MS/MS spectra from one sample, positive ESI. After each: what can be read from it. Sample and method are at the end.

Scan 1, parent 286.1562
263.8969 11
247.0218 12
245.8389 10
242.1161 11 C15H16NO2+ loss of CH4N2
223.0871 10 C14H11N2O+ loss of C2H9NO
222.8955 7
220.9938 10
219.0869 8
216.0293 9
210.9840 9
202.1235 8 C13H16NO+ loss of C3H4N2O
175.9607 10
170.0615 14
164.9342 12
159.0905 17
148.0765 10 C9H10NO+ loss of C7H10N2O
141.0688 10
131.0709 9
130.0646 100 C9H8N+ loss of C7H12N2O2
120.0835 12
118.0516 9
84.9628 12
Annotation: Likely formula C16H19N3O2 ([M+H]+, ion C16H20N3O2+). This scan alone may not settle the call. Confidence 0.86. Elutes at 178 s.

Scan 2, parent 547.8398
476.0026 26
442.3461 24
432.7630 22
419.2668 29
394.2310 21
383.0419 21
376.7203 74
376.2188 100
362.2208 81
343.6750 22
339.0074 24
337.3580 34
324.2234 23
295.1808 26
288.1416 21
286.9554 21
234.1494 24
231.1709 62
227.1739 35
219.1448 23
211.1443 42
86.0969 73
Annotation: Low-mass fragments fit 86.0969 C5H12N+. Elutes at 180 s.

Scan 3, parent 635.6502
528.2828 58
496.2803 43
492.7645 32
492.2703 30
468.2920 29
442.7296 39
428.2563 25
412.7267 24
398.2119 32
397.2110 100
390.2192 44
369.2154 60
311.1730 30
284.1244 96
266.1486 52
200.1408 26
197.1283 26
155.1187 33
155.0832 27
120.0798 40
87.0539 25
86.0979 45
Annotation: Low-mass fragments fit 155.1187 C8H15N2O+, 120.0798 C8H10N+. Elutes at 167 s.

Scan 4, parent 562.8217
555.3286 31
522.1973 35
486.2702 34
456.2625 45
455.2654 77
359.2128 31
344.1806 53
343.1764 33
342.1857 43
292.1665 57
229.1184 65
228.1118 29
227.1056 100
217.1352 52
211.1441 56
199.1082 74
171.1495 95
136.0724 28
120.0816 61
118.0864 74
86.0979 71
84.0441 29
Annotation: Low-mass fragments fit 171.1495 C9H19N2O+, 120.0816 C8H10N+, 118.0864 C5H12NO2+, 84.0441 C4H6NO+. Elutes at 184 s.

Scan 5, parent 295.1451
267.1515 22
249.9403 8
237.0334 8
233.0786 9
222.1310 10
221.1888 8
212.1016 11
193.0587 8
174.8770 8
169.0218 10
165.0932 9
158.9239 10
134.0220 9
131.0726 12 C9H9N+•
130.0685 10
121.0832 8
120.0814 100 C8H10N+ loss of C10H9NO2
113.0312 11
110.0694 7
107.0084 9
101.0602 9 C5H9O2+ loss of C13H10N2
98.8568 14
Annotation: Tentative composition C18H19N2O2+. Confidence 0.55. Elutes at 208 s.

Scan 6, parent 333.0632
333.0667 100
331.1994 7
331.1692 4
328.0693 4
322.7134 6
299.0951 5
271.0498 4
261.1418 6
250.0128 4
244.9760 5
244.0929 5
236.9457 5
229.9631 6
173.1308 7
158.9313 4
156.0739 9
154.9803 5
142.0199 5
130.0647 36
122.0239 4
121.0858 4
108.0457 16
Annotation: Low-mass fragments fit 130.0647 C9H8N+, 121.0858 C5H13O3+. Elutes at 203 s.

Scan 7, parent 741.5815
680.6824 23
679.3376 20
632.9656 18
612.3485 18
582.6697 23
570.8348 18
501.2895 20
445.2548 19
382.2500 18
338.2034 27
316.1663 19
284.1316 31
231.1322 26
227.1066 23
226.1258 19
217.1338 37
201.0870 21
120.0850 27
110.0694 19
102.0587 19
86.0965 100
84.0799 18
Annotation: Low-mass fragments fit 86.0965 C5H12N+, 84.0799 C5H10N+. Elutes at 190 s.

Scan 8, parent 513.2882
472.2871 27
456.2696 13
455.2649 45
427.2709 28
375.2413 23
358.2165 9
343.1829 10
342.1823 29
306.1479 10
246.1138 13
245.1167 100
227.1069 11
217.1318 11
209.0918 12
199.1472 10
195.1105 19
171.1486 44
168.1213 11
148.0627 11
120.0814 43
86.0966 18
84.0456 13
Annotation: Low-mass fragments fit 120.0814 C8H10N+, 86.0966 C5H12N+. Elutes at 173 s.

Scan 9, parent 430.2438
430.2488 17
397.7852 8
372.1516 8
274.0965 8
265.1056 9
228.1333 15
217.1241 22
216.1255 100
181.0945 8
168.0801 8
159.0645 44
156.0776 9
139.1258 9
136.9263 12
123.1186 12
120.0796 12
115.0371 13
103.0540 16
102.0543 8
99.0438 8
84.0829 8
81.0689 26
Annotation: Tentative composition C21H36NO8+. Some main peaks are unassigned, so the spectrum may be mixed. Elutes at 165 s.

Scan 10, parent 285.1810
272.0534 10
233.0660 7
225.1138 8
224.0645 8
221.0703 7
198.1312 9
197.1283 39 C10H17N2O2+ loss of C4H8O2
194.9089 11
163.0103 6
161.0162 7
155.1106 7
140.9897 8
140.0095 12 C6H4O4+•
137.9152 9
132.1017 87 C6H14NO2+ loss of C8H11NO2
98.9743 8
86.0962 87 C5H12N+ loss of C9H13NO4
85.0476 6
85.0310 8
84.0447 100 C4H6NO+
82.0296 10 C4H4NO+
79.0555 11
Annotation: Tentative composition C14H25N2O4+. Likely class: Carboxylic acids and derivatives. Confidence 0.85. Elutes at 210 s.

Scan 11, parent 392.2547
341.0391 5
333.9948 6
325.9373 8
309.0704 5
292.2072 5
262.1654 6
261.1398 8 C18H17N2+ loss of C3H17NO4
256.8423 6
245.1863 6 C12H25N2O3+ loss of C9H9NO
235.0042 6
234.1678 10
229.1201 6
227.1841 5
200.0421 7
197.1276 5 C10H17N2O2+ loss of C11H17NO2
168.0956 5
121.0835 11
120.0802 100 C8H10N+
103.0537 5 C8H7+
100.0360 5
87.1009 10
86.0951 50
Annotation: Likely formula C21H33N3O4 ([M+H]+, ion C21H34N3O4+). Confidence 0.80. Elutes at 176 s.
Candidates for C21H33N3O4 [M+H]+, with the chance of each: 10% Leu-Phe-Leu, CC(C)CC(N)C(=O)NC(Cc1ccccc1)C(=O)NC(CC(C)C)C(=O)O; 7% Leu-Phe-Ile, CCC(C)C(NC(=O)C(Cc1ccccc1)NC(=O)C(N)CC(C)C)C(=O)O; 6% Ile-Phe-Ile, CCC(C)C(N)C(=O)NC(Cc1ccccc1)C(=O)NC(C(=O)O)C(C)CC; 6% Phe-Leu-Leu, CC(C)CC(NC(=O)C(CC(C)C)NC(=O)C(N)Cc1ccccc1)C(=O)O; 5% Phe-Leu-Ile, CCC(C)C(NC(=O)C(CC(C)C)NC(=O)C(N)Cc1ccccc1)C(=O)O; 66% something else

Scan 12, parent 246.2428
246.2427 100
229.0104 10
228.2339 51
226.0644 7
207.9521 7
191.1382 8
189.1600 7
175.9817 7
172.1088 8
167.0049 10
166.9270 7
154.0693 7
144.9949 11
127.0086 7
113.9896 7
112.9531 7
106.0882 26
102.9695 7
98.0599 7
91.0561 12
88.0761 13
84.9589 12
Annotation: Tentative composition C14H32NO2+. Elutes at 218 s.

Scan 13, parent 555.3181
542.3459 16
434.1385 14
425.2392 13 C20H33N4O6+ loss of C10H10
412.2338 14
365.2217 15 C23H29N2O2+ loss of C7H14N2O4
336.1633 14
299.0600 12
254.1625 13 C13H22N2O3+•
235.0981 15 C14H11N4+
234.1673 19
233.1628 69
228.1333 12 C10H18N3O3+
227.1056 25 C15H15O2+
200.1896 16
185.1627 20
183.1147 16
182.0789 12
171.1168 12 C13H15+
133.0572 13
129.1023 12 C6H13N2O+
120.0822 100
86.0971 62 C5H12N+
Annotation: Tentative composition C30H43N4O6+. Confidence 0.60. Elutes at 182 s.

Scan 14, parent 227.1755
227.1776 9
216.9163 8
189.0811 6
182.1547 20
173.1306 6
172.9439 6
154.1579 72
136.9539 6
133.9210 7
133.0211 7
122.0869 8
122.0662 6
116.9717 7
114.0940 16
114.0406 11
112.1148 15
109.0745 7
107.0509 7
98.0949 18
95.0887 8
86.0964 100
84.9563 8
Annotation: The ion is C12H23N2O2+. Elutes at 190 s.

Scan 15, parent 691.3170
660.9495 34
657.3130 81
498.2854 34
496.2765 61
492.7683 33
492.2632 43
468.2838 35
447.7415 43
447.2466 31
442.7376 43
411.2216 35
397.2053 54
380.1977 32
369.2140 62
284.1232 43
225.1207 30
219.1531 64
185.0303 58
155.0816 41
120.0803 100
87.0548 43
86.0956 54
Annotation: Low-mass fragments fit 120.0803 C8H10N+, 87.0548 C3H7N2O+, 86.0956 C5H12N+. Elutes at 167 s.

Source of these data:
Species: Lactobacillus vaginalis
Instrument: maXis
Medium: fecal culture medium with bile salts
Material: bacterial culture
Time: 72 h anaerobic incubation
Strain: Lactobacillus vaginalis EX336960VC12
Method: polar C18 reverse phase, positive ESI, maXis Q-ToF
Extract: methanol
Data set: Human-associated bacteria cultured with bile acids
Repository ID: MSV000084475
